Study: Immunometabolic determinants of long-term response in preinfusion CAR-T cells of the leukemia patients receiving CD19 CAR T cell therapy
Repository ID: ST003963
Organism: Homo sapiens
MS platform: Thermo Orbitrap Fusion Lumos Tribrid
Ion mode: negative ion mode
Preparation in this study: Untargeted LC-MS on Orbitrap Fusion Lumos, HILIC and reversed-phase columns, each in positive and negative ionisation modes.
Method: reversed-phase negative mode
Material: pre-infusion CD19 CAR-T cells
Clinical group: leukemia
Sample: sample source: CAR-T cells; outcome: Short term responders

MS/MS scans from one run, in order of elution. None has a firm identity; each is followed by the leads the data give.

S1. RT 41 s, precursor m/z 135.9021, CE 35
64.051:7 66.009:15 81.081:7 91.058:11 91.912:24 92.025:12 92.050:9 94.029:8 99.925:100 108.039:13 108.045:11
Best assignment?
Precursor loses HCl to 99.925, CO2 to 91.912.

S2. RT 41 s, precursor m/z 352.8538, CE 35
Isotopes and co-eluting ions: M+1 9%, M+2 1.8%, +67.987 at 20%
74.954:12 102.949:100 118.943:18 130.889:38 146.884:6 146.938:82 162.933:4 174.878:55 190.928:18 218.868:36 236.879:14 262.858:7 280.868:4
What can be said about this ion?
Likely inorganic or metal-containing ion. Estimated probability 0.80.

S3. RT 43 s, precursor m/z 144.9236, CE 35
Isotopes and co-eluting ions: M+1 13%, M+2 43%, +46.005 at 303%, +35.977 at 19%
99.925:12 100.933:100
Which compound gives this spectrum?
Likely inorganic or metal-containing ion. Estimated probability 0.80.
